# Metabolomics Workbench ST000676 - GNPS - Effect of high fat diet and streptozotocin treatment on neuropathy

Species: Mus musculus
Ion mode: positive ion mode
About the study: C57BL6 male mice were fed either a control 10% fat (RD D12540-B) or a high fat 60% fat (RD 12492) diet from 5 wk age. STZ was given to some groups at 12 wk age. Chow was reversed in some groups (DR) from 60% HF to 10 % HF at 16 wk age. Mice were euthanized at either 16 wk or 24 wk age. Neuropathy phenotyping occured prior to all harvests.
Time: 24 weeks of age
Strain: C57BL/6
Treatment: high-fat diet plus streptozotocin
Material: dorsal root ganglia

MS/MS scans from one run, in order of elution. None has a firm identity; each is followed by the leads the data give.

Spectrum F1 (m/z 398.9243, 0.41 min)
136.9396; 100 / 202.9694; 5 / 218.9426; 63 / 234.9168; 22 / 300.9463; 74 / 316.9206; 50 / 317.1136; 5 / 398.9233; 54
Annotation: Reads as inorganic or metal-containing ion. Estimated probability 0.80.

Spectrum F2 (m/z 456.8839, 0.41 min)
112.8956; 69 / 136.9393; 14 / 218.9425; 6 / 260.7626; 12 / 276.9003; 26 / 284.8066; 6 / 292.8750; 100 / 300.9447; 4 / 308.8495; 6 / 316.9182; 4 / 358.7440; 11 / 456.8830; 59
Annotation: Reads as inorganic or metal-containing ion. Estimated probability 0.80.

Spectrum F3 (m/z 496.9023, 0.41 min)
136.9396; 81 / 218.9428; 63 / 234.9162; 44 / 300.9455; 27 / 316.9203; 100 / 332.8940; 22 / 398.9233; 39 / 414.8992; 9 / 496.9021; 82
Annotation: Reads as inorganic or metal-containing ion. Estimated probability 0.80.

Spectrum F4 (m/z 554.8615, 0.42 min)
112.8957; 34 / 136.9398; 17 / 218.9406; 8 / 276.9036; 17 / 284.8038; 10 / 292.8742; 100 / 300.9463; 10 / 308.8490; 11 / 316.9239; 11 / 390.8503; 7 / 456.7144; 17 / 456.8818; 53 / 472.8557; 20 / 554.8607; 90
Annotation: Reads as inorganic or metal-containing ion. Estimated probability 0.80.

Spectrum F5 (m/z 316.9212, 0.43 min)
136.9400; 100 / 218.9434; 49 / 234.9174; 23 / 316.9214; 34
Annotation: Likely salt cluster ion: C4H9O8PNaK2+. Estimated probability 0.97.

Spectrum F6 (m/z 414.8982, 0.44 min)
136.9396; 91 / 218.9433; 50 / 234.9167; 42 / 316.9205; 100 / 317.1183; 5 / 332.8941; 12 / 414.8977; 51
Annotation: Reads as inorganic or metal-containing ion. Estimated probability 0.80.

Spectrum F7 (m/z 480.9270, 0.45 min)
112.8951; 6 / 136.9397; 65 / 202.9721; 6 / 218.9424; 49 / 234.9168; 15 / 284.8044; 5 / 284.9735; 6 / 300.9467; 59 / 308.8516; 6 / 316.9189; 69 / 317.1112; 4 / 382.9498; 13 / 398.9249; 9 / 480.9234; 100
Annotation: Reads as inorganic or metal-containing ion. Estimated probability 0.80.

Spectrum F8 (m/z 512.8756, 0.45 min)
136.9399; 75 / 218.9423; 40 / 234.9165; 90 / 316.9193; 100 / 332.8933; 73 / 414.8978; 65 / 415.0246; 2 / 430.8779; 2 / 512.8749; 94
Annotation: Reads as inorganic or metal-containing ion. Estimated probability 0.80.

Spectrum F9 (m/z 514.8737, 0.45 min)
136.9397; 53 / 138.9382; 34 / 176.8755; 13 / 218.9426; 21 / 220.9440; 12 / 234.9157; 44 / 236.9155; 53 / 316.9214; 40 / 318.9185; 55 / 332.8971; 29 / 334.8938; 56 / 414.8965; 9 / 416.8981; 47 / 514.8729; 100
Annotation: Reads as inorganic or metal-containing ion. Estimated probability 0.80.

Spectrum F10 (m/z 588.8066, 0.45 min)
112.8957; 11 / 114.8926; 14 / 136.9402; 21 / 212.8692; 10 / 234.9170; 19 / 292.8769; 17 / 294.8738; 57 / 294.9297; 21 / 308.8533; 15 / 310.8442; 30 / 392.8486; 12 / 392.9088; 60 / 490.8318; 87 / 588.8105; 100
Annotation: Reads as inorganic or metal-containing ion. Estimated probability 0.80.

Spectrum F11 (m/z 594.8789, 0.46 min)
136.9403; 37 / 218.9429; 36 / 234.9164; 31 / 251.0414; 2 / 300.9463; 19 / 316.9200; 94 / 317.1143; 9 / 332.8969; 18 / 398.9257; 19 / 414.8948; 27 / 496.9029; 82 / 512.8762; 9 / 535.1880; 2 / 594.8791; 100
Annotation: Reads as inorganic or metal-containing ion. Estimated probability 0.80.

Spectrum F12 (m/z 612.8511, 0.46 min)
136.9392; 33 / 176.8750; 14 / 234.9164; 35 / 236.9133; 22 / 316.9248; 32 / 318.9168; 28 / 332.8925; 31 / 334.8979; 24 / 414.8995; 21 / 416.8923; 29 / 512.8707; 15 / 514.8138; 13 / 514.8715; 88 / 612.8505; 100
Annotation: Reads as inorganic or metal-containing ion. Estimated probability 0.80.

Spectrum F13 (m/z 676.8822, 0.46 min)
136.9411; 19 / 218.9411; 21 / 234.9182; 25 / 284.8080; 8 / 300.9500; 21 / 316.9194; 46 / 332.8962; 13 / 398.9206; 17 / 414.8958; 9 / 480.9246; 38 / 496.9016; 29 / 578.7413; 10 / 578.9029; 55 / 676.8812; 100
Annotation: Reads as inorganic or metal-containing ion. Estimated probability 0.80.

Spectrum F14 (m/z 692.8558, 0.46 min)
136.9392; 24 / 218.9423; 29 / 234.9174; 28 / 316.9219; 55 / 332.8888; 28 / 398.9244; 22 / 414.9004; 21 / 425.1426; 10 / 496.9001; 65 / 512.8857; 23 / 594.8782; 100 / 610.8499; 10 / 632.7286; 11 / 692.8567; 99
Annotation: Reads as inorganic or metal-containing ion. Estimated probability 0.80.

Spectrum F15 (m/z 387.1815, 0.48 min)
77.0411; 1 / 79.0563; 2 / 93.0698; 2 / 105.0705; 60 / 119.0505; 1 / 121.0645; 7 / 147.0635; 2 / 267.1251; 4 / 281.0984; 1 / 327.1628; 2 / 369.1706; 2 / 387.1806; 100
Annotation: Likely formula C22H26O6 ([M+H]+, ion C22H27O6+). Estimated probability 0.89.
Peak assignments: 105.0705 = C8H9+; 121.0645 = C8H9O+; 387.1806 = precursor
Candidates for C22H26O6 [M+H]+, with the chance of each: Cc1ccc(C2OC3COC(c4ccc(C)cc4)OC3C(C(O)CO)O2)cc1 0.51; Cc1ccc(C2OCC(C3OC(c4ccc(C)cc4)OC3C(O)CO)O2)cc1 0.05; Cc1ccc(C2OCC(C(O)C(O)C3COC(c4ccc(C)cc4)O3)O2)cc1 0.04; other 0.40

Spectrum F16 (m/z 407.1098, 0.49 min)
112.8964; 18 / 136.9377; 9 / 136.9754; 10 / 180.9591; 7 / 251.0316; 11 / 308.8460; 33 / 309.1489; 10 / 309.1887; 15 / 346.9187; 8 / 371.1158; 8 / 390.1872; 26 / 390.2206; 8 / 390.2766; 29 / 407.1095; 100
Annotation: Formula: undetermined. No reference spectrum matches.

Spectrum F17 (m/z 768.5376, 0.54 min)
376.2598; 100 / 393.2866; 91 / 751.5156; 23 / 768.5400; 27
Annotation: [2M+NH4]+ of C21H33N3O3; best candidate, uncertain: CC(C)(C)C(=O)Nc1cc(NC(=O)C(C)(C)C)cc(NC(=O)C(C)(C)C)c1. Another ion of the same compound would help confirm this. Estimated probability 0.54.
Peak assignments: 376.2598 = C21H34N3O3+; 393.2866 = C21H37N4O3+; 768.5400 = precursor

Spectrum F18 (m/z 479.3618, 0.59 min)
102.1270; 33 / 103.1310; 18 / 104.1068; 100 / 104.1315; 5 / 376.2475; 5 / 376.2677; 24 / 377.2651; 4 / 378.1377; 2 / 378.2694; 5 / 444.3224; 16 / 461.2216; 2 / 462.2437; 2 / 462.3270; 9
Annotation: Neutral losses: H2O + NH3 to 444.3224. By mass alone: 104.1068 C5H14NO+, 102.1270 C6H16N+. Possible markers: 104.1068 (choline). Formula: undetermined. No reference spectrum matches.

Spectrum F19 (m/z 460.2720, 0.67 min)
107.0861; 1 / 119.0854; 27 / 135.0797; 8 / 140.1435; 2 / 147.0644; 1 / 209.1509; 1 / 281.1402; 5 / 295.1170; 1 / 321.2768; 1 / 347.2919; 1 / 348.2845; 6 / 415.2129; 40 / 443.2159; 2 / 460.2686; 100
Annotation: Best ion formula, uncertain: C26H38NO6+. Estimated probability 0.59.
Peak assignments: 119.0854 = C9H11+; 135.0797 = C9H11O+; 281.1402 = C18H19NO2+•; 415.2129 = C24H31O6+; 460.2686 = precursor

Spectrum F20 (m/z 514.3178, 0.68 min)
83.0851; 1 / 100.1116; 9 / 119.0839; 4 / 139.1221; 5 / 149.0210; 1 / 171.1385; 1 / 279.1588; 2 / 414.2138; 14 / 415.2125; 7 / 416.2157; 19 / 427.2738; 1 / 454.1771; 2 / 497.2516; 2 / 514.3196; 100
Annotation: By mass alone: 171.1385 C10H19O2+, 139.1221 C8H15N2+, 100.1116 C6H14N+. Formula: undetermined. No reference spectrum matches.

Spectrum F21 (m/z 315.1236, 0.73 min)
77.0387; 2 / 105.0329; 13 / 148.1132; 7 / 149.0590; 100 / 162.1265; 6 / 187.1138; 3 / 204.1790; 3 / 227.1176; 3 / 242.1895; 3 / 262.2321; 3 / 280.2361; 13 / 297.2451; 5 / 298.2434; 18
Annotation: [M+H]+ of C18H18O5; best candidate, uncertain: Diethylene glycol dibenzoate, O=C(OCCOCCOC(=O)c1ccccc1)c1ccccc1. A better scan would help confirm this. Estimated probability 0.53.
Peak assignments: 105.0329 = C7H5O+; 149.0590 = C9H9O2+
Candidates for C18H18O5 [M+H]+, with the chance of each: Diethylene glycol dibenzoate, O=C(OCCOCCOC(=O)c1ccccc1)c1ccccc1 0.53; other 0.47

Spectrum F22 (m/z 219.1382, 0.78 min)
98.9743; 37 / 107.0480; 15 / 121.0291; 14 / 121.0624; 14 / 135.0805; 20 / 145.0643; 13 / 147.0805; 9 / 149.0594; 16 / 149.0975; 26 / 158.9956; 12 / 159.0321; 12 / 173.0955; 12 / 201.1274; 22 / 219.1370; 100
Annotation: Best ion formula, uncertain: C14H19O2+. A better scan would help confirm this.

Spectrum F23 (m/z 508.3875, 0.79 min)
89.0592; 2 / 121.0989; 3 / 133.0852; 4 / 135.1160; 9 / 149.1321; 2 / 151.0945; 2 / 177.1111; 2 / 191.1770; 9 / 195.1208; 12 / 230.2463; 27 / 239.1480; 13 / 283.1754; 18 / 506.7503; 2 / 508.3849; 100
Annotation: By mass alone: 149.1321 C11H17+, 135.1160 C10H15+, 89.0592 C4H9O2+. Candidate ion formulas, none certain: C26H54NO8+, score 0.09. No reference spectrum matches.

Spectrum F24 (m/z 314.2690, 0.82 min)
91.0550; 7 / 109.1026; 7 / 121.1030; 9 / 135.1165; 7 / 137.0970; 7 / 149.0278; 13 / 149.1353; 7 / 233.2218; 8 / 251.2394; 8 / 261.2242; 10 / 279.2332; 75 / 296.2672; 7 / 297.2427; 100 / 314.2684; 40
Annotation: Neutral losses: NH3 to 297.2427. By mass alone: 91.0550 C7H7+. Formula: undetermined. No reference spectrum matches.

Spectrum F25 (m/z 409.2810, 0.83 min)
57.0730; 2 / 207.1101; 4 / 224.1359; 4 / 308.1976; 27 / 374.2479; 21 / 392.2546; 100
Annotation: Best ion formula, uncertain: C21H37N4O4+. Estimated probability 0.89.
Peak assignments: 308.1976 = C16H26N3O3+; 392.2546 = C21H34N3O4+
Candidates for C21H33N3O4 [M+NH4]+, with the chance of each: CC(C)(C)C(=O)Nc1cc(NC(=O)C(C)(C)C)c(O)c(NC(=O)C(C)(C)C)c1 (in silico) 0.17; other 0.83

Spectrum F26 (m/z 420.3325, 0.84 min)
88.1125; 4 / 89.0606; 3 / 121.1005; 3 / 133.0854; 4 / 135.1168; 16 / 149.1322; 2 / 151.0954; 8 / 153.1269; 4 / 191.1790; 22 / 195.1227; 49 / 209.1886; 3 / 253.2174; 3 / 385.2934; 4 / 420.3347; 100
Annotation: Candidate ion formulas, none certain: C22H46NO6+, score 0.89. If C22H46NO6+: assigned ions: 385.2934 C22H41O5+, 209.1886 C14H25O+, 195.1227 C8H19O5+, 191.1790 C14H23+, 153.1269 C10H17O+, 151.0954 C6H15O4+, 149.1322 C11H17+, 135.1168 C10H15+, 121.1005 C9H13+. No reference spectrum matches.

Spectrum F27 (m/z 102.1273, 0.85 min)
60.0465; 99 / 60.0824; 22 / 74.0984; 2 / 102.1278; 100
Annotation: Best ion formula, uncertain: C6H16N+.

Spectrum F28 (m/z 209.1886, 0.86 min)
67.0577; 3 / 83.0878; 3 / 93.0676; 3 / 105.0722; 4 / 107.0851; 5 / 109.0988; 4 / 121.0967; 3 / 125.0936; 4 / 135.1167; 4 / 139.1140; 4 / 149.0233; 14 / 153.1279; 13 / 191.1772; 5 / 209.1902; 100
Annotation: Neutral losses: H2O to 191.1772. By mass alone: 153.1279 C10H17O+, 135.1167 C10H15+, 107.0851 C8H11+. Formula: undetermined. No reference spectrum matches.

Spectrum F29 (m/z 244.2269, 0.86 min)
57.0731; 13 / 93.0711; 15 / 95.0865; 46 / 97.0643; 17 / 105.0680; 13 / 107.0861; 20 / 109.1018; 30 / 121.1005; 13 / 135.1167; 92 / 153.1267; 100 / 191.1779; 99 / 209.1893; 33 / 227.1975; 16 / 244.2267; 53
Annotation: Best ion formula, uncertain: C14H30NO2+. A better scan would help confirm this.
